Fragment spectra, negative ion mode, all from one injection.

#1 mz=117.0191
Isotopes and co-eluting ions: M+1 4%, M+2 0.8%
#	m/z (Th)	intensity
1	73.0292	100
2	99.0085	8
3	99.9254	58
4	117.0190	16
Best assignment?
Likely Succinic acid, O=C(O)CCC(=O)O (C4H6O4, [M-H]-). Estimated probability 0.75. RT = 2.2 min CE 35.
Peak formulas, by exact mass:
m/z 73.0292 C3H5O2-
m/z 99.0085 C4H3O3-
m/z 117.0190 C4H5O4- (precursor)
Chance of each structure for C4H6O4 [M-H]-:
Succinic acid, O=C(O)CCC(=O)O: 75%
none of these: 25%

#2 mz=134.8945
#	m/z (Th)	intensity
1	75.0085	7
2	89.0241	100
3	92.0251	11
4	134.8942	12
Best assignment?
No confident formula. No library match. The spectrum may be mixed. RT = 2.1 min CE 35.

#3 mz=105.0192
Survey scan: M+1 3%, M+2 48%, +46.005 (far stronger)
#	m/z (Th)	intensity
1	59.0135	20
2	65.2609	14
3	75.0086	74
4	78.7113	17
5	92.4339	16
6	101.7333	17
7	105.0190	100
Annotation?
The ion is C3H5O4-. Likely class: Organooxygen compounds. Estimated probability 0.99. RT = 2.2 min CE 35.
Peak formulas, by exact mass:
m/z 59.0135 C2H3O2-
m/z 75.0086 C2H3O3-
m/z 105.0190 C3H5O4- (precursor)

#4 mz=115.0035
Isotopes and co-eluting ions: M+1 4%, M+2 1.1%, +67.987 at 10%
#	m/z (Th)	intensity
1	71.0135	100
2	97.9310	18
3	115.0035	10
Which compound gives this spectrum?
[M-H]- of C4H4O4; best candidate, uncertain: Fumaric acid, O=C(O)C=CC(=O)O. Estimated probability 0.67. RT = 2.2 min CE 35.
Peak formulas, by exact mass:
m/z 71.0135 C3H3O2-
m/z 115.0035 C4H3O4- (precursor)
Chance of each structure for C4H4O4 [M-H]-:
Fumaric acid, O=C(O)C=CC(=O)O: 67%
none of these: 33%

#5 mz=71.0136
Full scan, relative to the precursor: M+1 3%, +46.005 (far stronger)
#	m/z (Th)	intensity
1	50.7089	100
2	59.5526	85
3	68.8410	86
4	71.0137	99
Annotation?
The ion is C3H3O2-. Possibly formed in the source. Some main peaks are unassigned, so the spectrum may be mixed. RT = 2.2 min CE 35.

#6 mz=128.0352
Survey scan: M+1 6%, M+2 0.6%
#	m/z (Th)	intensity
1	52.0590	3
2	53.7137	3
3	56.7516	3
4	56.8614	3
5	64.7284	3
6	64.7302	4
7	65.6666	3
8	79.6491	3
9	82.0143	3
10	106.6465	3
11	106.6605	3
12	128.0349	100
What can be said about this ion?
The ion is C5H6NO3-. A better scan would help confirm this. RT = 2.2 min CE 35.

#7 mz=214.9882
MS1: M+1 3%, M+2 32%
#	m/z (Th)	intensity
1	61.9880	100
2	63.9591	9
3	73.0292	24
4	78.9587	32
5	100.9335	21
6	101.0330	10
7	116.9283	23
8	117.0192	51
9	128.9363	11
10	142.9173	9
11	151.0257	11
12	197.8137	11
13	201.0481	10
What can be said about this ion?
Likely inorganic or metal-containing ion. A better scan would help confirm this. Estimated probability 0.78. RT = 2.1 min CE 35.

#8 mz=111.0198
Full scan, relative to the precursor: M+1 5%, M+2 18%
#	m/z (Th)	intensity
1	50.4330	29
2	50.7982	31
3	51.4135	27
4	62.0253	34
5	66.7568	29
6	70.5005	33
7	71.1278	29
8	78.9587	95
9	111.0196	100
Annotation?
Best ion formula, uncertain: C4H3N2O2-. A better scan would help confirm this. Some main peaks are unassigned, so the spectrum may be mixed. RT = 2.2 min CE 35.

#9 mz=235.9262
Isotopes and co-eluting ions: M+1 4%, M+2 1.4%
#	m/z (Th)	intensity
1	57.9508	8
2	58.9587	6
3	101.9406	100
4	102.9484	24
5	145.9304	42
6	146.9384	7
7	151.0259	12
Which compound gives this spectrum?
Likely inorganic or metal-containing ion. Estimated probability 0.80. RT = 2.2 min CE 35.

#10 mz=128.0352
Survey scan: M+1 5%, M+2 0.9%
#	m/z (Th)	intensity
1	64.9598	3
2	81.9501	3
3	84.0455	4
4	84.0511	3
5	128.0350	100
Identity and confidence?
The ion is C5H6NO3-. A better scan would help confirm this. RT = 2.2 min CE 35.

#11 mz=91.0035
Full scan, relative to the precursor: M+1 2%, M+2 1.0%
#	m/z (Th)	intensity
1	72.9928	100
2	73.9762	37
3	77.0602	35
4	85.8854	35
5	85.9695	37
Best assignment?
Best ion formula, uncertain: C2H3O4-. A better scan would help confirm this. RT = 2.2 min CE 35.

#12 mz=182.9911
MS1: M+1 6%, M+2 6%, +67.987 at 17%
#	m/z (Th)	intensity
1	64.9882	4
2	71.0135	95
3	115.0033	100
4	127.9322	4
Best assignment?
C5H4NaO6-; most likely C4H4O4 as [M-H+HCOONa]-. No structure assigned. This ion alone may not settle the call. Estimated probability 0.83. RT = 2.2 min CE 35.
Peak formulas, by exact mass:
m/z 64.9882 HO4-
m/z 71.0135 C3H3O2-
m/z 115.0033 C4H3O4-

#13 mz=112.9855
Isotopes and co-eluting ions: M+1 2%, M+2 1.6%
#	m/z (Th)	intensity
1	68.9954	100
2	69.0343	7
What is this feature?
Likely Trifluoroacetic acid, O=C(O)C(F)(F)F (C2HF3O2, [M-H]-). Estimated probability 0.81. RT = 2.2 min CE 35.
Peak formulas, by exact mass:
m/z 68.9954 CF3-
Chance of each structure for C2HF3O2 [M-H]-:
Trifluoroacetic acid, O=C(O)C(F)(F)F: 81%
none of these: 19%

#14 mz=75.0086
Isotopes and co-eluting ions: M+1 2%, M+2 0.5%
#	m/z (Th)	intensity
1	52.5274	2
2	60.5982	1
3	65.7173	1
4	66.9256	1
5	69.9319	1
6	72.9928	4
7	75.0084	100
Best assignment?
Best ion formula, uncertain: C2H3O3-. RT = 2.3 min CE 35.

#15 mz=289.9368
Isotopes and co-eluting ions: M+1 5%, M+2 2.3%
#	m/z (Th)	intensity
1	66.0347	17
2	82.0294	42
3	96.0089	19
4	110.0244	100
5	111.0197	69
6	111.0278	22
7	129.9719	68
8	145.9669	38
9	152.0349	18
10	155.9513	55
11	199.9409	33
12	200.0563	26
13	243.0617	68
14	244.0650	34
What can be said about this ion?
Likely inorganic or metal-containing ion. A better scan would help confirm this. Estimated probability 0.78. RT = 2.1 min CE 35.

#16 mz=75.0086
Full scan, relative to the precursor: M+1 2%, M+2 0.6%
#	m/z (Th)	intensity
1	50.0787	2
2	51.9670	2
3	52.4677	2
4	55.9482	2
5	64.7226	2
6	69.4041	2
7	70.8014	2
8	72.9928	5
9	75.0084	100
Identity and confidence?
Best ion formula, uncertain: C2H3O3-. RT = 2.1 min CE 35.

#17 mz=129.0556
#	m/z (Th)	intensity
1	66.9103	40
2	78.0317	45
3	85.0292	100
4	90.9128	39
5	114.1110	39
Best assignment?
Best ion formula, uncertain: C6H9O3-. Estimated probability 0.54. The spectrum may be mixed. RT = 2.1 min CE 35.
Peak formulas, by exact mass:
m/z 85.0292 C4H5O2-

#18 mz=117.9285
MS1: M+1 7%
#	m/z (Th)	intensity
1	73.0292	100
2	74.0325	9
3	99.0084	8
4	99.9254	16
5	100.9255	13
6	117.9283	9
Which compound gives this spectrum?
Likely inorganic or metal-containing ion. A better scan would help confirm this. Estimated probability 0.78. RT = 2.2 min CE 35.

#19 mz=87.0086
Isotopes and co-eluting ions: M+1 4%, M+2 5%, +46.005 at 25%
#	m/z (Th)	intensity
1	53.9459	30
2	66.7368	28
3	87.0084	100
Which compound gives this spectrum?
Best ion formula, uncertain: C3H3O3-. A better scan would help confirm this. RT = 2.2 min CE 35.

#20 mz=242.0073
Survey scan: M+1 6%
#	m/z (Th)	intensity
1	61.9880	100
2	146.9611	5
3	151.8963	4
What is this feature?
Tentative formulas, best first: C5H9NO8P- (score 0.88, explains 41%). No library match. RT = 2.2 min CE 35.

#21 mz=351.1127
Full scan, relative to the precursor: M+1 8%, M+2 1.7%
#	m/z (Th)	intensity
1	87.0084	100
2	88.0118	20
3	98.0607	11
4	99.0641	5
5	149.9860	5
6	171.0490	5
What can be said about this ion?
C13H20NO10-; most likely C13H21NO10 as [M-H]-. No structure assigned. Likely class: Organooxygen compounds. What was isolated is the M+1 isotope of that ion. Estimated probability 0.90. RT = 2.3 min CE 35.

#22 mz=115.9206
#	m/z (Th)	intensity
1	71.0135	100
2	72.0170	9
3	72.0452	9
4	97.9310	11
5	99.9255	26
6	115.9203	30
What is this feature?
No confident formula. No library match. The spectrum may be mixed. RT = 2.2 min CE 35.

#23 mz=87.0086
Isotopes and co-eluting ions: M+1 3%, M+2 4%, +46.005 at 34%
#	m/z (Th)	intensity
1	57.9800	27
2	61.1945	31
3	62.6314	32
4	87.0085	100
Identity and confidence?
Best ion formula, uncertain: C3H3O3-. This ion alone may not settle the call. RT = 2.2 min CE 35.

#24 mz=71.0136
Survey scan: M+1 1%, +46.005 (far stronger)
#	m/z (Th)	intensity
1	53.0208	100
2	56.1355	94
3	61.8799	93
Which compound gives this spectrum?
The ion is C3H3O2-. This ion alone may not settle the call. Some main peaks are unassigned, so the spectrum may be mixed. RT = 2.3 min CE 35.

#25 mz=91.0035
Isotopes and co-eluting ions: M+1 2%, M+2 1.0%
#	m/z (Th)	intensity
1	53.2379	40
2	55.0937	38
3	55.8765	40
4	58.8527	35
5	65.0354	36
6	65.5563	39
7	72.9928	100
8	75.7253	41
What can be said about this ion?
Best ion formula, uncertain: C2H3O4-. A better scan would help confirm this. Some main peaks are unassigned, so the spectrum may be mixed. RT = 2.1 min CE 35.

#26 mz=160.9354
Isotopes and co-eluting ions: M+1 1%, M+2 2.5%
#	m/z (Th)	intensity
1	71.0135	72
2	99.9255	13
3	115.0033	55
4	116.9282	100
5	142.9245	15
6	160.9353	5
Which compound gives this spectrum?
Likely iron adduct ion: FeCH3N3OS-. Estimated probability 0.95. RT = 2.2 min CE 35.

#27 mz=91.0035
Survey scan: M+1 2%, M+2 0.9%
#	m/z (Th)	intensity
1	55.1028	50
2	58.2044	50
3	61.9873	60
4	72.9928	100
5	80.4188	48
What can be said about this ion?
Best ion formula, uncertain: C2H3O4-. A better scan would help confirm this. Some main peaks are unassigned, so the spectrum may be mixed. RT = 2.2 min CE 35.

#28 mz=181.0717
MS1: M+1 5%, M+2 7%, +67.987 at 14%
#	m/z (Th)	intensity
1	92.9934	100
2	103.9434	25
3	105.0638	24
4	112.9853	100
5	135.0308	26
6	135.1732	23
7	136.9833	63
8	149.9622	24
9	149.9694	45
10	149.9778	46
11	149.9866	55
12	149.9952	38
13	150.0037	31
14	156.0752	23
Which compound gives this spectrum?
Best ion formula, uncertain: C6H13O6-. A better scan would help confirm this. Some main peaks are unassigned, so the spectrum may be mixed. RT = 2.2 min CE 35.

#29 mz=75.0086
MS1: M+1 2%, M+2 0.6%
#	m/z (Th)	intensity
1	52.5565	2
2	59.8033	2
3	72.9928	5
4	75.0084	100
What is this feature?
The ion is C2H3O3-. A better scan would help confirm this. RT = 2.2 min CE 35.

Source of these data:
Sample origin: Homo sapiens
Mass spectrometer: Thermo Fusion Tribrid Orbitrap
Preparation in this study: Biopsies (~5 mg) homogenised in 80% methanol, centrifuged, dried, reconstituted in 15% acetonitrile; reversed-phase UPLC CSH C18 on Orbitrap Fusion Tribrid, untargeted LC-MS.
Run details: treatment: after FMT-AID; material: colon biopsy; clinical group: ulcerative colitis; chromatography: Reversed phase; ACQUITY UPLC CSH C18 (100 x 1 mm, 1.7 um); factor: Post-FMT
Project: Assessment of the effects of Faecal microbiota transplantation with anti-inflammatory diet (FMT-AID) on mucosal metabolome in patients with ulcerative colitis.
